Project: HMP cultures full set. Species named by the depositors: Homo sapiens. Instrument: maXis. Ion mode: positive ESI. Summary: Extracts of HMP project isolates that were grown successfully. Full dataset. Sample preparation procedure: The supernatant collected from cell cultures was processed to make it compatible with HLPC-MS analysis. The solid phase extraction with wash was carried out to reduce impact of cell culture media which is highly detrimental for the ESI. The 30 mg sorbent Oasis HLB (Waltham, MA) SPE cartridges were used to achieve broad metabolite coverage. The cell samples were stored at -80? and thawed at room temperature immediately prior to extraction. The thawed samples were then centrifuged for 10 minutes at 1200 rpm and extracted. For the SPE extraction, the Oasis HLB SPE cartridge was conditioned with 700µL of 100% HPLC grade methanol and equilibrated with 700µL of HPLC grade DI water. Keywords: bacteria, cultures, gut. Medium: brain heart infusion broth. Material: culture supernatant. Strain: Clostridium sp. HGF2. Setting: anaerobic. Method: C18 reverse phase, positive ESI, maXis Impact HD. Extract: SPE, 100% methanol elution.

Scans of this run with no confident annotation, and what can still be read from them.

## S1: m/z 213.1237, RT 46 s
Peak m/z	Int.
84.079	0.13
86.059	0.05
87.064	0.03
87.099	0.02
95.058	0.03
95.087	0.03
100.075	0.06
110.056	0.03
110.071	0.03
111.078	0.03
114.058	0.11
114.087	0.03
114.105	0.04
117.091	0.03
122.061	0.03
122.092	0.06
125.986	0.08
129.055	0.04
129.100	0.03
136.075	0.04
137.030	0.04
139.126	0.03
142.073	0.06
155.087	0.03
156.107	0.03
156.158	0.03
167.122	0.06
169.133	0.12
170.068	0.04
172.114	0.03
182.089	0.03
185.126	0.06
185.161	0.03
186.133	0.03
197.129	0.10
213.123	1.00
Ion formula probably C10H17N2O3+.

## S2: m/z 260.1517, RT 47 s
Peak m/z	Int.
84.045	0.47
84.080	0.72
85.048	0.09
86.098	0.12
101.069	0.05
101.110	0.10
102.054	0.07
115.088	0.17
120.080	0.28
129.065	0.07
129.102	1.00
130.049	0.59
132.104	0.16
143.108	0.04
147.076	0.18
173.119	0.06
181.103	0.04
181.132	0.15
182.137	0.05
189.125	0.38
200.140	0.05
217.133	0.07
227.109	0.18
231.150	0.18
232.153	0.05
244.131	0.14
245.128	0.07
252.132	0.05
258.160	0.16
Fragments with one fitting formula: 84.080 C5H10N+, 84.045 C4H6NO+. Commonly read as 84.080 (lysine or pipecolate immonium), 84.045 (glutamate or glutamine fragment), though other structures fit.

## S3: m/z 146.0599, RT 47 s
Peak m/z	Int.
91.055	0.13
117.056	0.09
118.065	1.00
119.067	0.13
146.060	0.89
Ion formula C9H8NO+; adduct and structure open. A better scan would help confirm this. Estimated probability 0.98.
Peaks:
- 118.065: C8H8N+ loss of CO
- 146.060: C9H8NO+ (precursor)

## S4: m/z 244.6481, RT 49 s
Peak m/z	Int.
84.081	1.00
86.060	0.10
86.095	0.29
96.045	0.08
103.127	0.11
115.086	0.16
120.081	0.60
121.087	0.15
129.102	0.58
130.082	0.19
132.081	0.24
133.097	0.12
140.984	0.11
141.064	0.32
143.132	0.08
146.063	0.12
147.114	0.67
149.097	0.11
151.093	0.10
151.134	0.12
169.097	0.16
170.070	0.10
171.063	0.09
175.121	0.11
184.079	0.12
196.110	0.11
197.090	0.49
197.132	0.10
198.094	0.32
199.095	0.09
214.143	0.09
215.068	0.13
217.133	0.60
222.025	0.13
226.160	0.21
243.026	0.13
No annotation.

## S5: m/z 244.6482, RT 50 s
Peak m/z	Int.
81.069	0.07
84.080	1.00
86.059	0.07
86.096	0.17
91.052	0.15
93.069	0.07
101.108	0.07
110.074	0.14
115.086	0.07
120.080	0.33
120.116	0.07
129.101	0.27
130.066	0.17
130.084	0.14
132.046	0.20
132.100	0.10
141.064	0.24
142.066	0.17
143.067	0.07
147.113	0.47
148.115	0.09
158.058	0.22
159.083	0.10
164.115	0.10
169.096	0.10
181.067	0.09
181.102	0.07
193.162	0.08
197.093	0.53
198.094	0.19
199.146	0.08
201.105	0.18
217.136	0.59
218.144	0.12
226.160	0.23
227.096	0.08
Unassigned.

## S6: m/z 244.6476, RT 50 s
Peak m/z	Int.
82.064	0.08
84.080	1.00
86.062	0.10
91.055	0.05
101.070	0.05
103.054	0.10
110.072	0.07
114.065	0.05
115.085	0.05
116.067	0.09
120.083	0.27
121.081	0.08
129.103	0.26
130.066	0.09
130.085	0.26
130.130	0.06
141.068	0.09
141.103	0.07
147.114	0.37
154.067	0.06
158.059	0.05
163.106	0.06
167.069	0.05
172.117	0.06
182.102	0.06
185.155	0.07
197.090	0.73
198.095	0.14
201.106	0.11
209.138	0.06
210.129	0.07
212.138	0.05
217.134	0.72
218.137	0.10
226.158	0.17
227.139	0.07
Not annotated.

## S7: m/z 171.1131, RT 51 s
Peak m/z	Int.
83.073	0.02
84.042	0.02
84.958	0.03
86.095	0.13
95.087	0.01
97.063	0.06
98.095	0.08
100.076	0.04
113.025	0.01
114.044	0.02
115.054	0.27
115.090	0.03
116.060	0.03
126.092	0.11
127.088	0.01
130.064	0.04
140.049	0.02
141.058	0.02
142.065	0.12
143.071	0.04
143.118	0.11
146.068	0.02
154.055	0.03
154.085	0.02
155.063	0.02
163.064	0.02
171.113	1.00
C8H15N2O2+; most likely C8H14N2O2 as [M+H]+. No structure assigned.

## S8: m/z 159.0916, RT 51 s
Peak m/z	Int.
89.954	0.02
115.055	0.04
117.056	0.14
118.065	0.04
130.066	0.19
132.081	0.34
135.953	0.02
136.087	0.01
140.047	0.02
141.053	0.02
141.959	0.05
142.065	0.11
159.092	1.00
Ion formula C10H11N2+; adduct and structure open. A better scan would help confirm this. Estimated probability 0.98.
Peaks:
- 117.056: C8H7N+•
- 118.065: C8H8N+ loss of C2H3N
- 132.081: C9H10N+ loss of HCN
- 142.065: C10H8N+ loss of NH3
- 159.092: C10H11N2+ (precursor)
Possible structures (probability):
- 1,2,3,4-tetrahydropyrrolo[2,3-b]indole, c1ccc2c3c([nH]c2c1)NCC3 as [M+H]+: 0.17
- 2-amino-1-(1H-indol-3-yl)ethanol, NCC(O)c1c[nH]c2ccccc12 as [M+H-H2O]+: 0.03
- none of these: 0.80

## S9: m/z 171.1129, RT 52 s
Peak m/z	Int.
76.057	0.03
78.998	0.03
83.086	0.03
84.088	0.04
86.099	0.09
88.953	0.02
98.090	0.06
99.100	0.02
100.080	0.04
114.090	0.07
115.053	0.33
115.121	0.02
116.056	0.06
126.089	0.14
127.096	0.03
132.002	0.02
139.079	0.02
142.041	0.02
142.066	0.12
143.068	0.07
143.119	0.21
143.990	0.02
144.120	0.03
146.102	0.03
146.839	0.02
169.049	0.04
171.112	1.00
C8H15N2O2+; most likely C8H14N2O2 as [M+H]+. No structure assigned.

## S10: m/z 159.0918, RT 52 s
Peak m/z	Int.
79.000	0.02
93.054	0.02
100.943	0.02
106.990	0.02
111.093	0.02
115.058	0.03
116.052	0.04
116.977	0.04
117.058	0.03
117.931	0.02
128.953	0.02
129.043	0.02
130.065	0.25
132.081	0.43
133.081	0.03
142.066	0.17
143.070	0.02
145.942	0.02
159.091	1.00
Ion formula C10H11N2+; adduct and structure open. A better scan would help confirm this. Estimated probability 0.98.
Peaks:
- 130.065: C9H8N+ loss of CH3N
- 132.081: C9H10N+ loss of HCN
- 142.066: C10H8N+ loss of NH3
- 159.091: C10H11N2+ (precursor)
Possible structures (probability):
- 1,2,3,4-tetrahydropyrrolo[2,3-b]indole, c1ccc2c3c([nH]c2c1)NCC3 as [M+H]+: 0.17
- 2-amino-1-(1H-indol-3-yl)ethanol, NCC(O)c1c[nH]c2ccccc12 as [M+H-H2O]+: 0.03
- none of these: 0.80

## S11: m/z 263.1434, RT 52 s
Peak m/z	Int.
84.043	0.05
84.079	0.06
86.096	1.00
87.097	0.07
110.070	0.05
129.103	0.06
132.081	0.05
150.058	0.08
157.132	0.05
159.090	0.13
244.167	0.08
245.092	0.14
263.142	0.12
C11H23N2O3S+; most likely C11H22N2O3S as [M+H]+. No structure assigned. Class: Carboxylic acids and derivatives. Estimated probability 0.79.
Peaks:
- 86.096: C5H12N+
- 129.103: C6H13N2O+
- 132.081: C9H10N+
- 150.058: C5H12NO2S+
- 157.132: C8H17N2O+
- 159.090: C10H11N2+
- 263.142: C11H23N2O3S+ (precursor)

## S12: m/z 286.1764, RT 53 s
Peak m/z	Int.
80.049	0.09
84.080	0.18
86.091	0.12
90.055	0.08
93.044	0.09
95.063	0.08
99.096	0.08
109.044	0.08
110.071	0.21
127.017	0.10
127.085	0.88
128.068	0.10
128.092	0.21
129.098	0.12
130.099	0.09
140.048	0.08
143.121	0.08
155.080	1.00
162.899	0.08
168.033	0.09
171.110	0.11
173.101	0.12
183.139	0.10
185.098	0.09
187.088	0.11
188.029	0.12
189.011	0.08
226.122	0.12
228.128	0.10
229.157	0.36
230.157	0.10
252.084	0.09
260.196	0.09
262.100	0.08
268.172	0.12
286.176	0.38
Ion formula C13H24N3O4+; adduct and structure open. A better scan would help confirm this.

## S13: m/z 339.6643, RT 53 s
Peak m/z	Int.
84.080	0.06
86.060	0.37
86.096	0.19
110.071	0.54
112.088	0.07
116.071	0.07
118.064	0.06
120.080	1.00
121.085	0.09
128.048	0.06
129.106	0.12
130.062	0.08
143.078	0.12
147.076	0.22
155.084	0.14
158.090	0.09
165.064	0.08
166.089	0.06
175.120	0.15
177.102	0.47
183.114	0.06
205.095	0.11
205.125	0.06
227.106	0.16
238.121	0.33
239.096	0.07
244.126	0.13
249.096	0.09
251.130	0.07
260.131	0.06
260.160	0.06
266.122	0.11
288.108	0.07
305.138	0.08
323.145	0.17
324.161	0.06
Fragments with one fitting formula: 116.071 C5H10NO2+, 86.096 C5H12N+, 86.060 C4H8NO+, 84.080 C5H10N+. Commonly read as 86.096 (leucine or isoleucine immonium), though other structures fit.

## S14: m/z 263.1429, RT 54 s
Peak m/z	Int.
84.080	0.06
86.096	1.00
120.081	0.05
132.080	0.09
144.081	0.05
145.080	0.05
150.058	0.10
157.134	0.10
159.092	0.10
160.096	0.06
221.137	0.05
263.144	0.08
[M+H]+ of C11H22N2O3S; a weak lead is H-Ile-Met-OH, CCC(C)C(N)C(=O)NC(CCSC)C(=O)O or something close to it. Class: Carboxylic acids and derivatives. Estimated probability 0.67.
Peaks:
- 84.080: C5H10N+
- 86.096: C5H12N+
- 132.080: C9H10N+
- 144.081: C10H10N+
- 150.058: C5H12NO2S+
- 157.134: C8H17N2O+
- 159.092: C10H11N2+
- 160.096: C7H14NO3+
- 263.144: C11H23N2O3S+ (precursor)
Possible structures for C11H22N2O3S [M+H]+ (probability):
- H-Ile-Met-OH, CCC(C)C(N)C(=O)NC(CCSC)C(=O)O: 0.08
- Leu-met, CSCCC(NC(=O)C(N)CC(C)C)C(=O)O: 0.07
- none of these: 0.85

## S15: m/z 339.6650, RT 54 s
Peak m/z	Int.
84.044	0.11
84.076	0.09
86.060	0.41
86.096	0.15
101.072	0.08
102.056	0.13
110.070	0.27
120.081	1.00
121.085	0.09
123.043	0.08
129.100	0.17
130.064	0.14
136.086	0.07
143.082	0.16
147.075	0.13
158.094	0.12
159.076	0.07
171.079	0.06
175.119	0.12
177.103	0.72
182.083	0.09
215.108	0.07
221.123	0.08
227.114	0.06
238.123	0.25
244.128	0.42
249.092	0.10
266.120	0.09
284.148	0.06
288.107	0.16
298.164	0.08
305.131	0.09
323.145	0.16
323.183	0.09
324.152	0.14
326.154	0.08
Fragments with one fitting formula: 101.072 C4H9N2O+, 86.096 C5H12N+, 86.060 C4H8NO+, 84.044 C4H6NO+.
